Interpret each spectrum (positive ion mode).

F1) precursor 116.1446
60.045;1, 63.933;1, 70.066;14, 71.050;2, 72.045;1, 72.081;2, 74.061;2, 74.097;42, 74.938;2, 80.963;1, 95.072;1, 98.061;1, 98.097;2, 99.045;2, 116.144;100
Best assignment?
Ion C7H18N+, likely [M+H]+ of C7H17N; structure open. A better scan would help confirm this. Confidence 0.90. Retention time: 74 s.
Structure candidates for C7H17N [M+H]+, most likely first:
- N,N-diethylpropan-2-amine, CCN(CC)C(C)C, p=0.08
- N-methyl-N-propan-2-ylpropan-2-amine, CC(C)N(C)C(C)C, p=0.07
- CCCN(CC)CC, p=0.05
- methanidyl(dipropyl)azanium, [CH2-][NH+](CCC)CCC, p=0.03
- other, p=0.77
Peak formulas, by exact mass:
- 116.144 = C7H18N+ (precursor)
- 74.097 = C4H12N+ (C3H6 lost)
- 72.081 = C4H10N+ (C3H8 lost)

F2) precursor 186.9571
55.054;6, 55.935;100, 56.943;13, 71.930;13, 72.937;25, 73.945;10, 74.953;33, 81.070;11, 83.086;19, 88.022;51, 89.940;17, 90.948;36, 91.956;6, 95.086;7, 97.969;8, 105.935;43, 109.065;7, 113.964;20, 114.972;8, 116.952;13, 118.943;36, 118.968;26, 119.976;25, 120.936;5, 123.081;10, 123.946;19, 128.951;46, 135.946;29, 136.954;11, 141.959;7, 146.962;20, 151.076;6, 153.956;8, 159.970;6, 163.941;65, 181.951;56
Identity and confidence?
Likely inorganic or metal-containing ion. Confidence 0.80. Retention time: 75 s.

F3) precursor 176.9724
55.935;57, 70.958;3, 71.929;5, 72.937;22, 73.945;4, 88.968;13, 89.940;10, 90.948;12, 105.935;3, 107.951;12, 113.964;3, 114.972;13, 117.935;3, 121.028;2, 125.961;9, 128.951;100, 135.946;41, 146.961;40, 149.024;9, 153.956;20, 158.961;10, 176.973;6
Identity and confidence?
Likely inorganic or metal-containing ion. Confidence 0.80. Retention time: 76 s.

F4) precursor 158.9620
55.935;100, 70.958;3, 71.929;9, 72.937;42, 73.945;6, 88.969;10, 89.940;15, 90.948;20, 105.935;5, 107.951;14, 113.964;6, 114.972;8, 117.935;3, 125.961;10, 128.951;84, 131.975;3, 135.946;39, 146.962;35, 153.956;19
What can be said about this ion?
Likely inorganic or metal-containing ion. Confidence 0.80. Retention time: 75 s.

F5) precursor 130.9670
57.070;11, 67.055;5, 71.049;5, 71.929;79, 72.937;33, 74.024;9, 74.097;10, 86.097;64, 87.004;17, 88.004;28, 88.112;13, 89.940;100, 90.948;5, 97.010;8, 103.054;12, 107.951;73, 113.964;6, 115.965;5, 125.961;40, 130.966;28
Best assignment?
Probably not a sample metabolite as such: iron adduct ion, FeC2H5NO2+. Confidence 0.97. Retention time: 75 s.

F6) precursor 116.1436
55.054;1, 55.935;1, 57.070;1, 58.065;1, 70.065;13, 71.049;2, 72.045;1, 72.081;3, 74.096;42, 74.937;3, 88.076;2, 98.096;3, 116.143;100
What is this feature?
Ion C7H18N+, likely [M+H]+ of C7H17N; structure open. Class: Organonitrogen compounds. A better scan would help confirm this. Confidence 0.90. Retention time: 78 s.
Structure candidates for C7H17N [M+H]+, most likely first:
- N,N-diethylpropan-2-amine, CCN(CC)C(C)C, p=0.08
- N-methyl-N-propan-2-ylpropan-2-amine, CC(C)N(C)C(C)C, p=0.07
- CCCN(CC)CC, p=0.05
- methanidyl(dipropyl)azanium, [CH2-][NH+](CCC)CCC, p=0.03
- other, p=0.77
Peak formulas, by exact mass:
- 116.143 = C7H18N+ (precursor)
- 74.096 = C4H12N+ (C3H6 lost)
- 72.081 = C4H10N+ (C3H8 lost)

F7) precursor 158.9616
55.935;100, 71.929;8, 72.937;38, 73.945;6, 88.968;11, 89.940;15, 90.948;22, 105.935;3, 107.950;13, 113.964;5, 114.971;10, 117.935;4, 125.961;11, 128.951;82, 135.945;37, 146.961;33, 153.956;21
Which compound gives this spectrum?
Likely inorganic or metal-containing ion. Confidence 0.80. Retention time: 78 s.

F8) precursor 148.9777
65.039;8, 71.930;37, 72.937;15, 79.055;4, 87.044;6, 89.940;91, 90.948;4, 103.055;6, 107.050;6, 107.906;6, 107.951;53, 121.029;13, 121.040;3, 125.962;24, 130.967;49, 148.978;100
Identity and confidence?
Likely inorganic or metal-containing ion. Confidence 0.80. Retention time: 74 s.

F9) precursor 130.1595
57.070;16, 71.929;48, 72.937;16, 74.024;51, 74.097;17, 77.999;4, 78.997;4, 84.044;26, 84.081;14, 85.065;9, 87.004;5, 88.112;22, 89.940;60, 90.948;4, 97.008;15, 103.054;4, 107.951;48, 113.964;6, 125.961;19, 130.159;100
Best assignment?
Ion formula C8H20N+; adduct and structure open. Much of the strong signal is not assigned to this ion. Retention time: 76 s.

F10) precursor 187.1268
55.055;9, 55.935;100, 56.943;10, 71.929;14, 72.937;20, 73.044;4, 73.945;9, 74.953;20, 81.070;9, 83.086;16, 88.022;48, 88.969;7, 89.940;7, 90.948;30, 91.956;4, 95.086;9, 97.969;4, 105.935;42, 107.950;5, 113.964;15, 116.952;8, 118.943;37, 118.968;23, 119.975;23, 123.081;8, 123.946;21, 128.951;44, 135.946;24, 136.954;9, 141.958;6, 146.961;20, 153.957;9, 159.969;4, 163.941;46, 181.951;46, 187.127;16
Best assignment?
Likely inorganic or metal-containing ion. A better scan would help confirm this. Confidence 0.78. Retention time: 75 s.

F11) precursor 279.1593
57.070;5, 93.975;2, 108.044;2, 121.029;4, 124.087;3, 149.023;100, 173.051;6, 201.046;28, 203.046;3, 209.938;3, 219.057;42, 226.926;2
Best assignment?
Best ion formula, uncertain: C16H23O4+. A better scan would help confirm this. Confidence 0.74. Retention time: 78 s.
Structure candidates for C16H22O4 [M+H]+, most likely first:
- Dibutyl phthalate, CCCCOC(=O)c1ccccc1C(=O)OCCCC, p=0.24
- O=C1CCC2(CC1)OOC1(O2)C2CC3CC(C2)CC1C3, p=0.10
- Diisobutyl phthalate, CC(C)COC(=O)c1ccccc1C(=O)OCC(C)C, p=0.08
- Octyl hydrogen phthalate, CCCCCCCCOC(=O)c1ccccc1C(=O)O, p=0.04
- other, p=0.54
Peak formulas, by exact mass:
- 149.023 = C8H5O3+ (C8H18O lost)
- 57.070 = C4H9+

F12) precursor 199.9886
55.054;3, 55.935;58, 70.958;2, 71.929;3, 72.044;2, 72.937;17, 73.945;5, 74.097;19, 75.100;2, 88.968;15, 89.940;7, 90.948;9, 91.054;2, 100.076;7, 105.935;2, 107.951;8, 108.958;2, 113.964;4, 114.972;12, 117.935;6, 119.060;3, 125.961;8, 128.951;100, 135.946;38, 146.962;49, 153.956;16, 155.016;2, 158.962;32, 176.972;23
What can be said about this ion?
Likely inorganic or metal-containing ion. Confidence 0.80. Retention time: 75 s.

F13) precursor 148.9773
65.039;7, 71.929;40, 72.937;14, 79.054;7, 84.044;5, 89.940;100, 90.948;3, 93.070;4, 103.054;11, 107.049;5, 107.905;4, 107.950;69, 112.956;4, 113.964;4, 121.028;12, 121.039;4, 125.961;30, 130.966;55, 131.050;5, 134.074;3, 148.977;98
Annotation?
Likely inorganic or metal-containing ion. Confidence 0.80. Retention time: 78 s.

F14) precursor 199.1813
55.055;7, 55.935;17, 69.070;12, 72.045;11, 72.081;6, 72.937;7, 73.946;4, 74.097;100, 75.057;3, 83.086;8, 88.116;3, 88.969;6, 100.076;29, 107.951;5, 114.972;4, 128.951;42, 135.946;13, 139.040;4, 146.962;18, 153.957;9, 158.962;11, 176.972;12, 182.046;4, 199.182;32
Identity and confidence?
Ion C11H23N2O+, likely [M+H]+ of C11H22N2O; structure open. A better scan would help confirm this. Confidence 0.89. Retention time: 74 s.
Structure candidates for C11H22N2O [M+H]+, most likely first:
- 3-cyclohexyl-1,1-diethylurea, CCN(CC)C(=O)NC1CCCCC1, p=0.25
- other, p=0.75
Peak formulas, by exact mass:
- 199.182 = C11H23N2O+ (precursor)
- 100.076 = C5H10NO+ (C6H13N lost)
- 83.086 = C6H11+ (C5H12N2O lost)
- 74.097 = C4H12N+ (C7H11NO lost)
- 72.081 = C4H10N+ (C7H13NO lost)
- 72.045 = C3H6NO+ (C8H17N lost)
- 69.070 = C5H9+ (C6H14N2O lost)
- 55.055 = C4H7+ (C7H16N2O lost)

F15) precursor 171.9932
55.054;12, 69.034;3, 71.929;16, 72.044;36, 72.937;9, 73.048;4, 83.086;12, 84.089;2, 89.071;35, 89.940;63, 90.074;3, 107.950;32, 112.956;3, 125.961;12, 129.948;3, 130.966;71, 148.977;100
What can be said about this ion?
Likely inorganic or metal-containing ion. Confidence 0.80. Retention time: 77 s.

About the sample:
Organism: Mus musculus
Instrument: Q Exactive
Data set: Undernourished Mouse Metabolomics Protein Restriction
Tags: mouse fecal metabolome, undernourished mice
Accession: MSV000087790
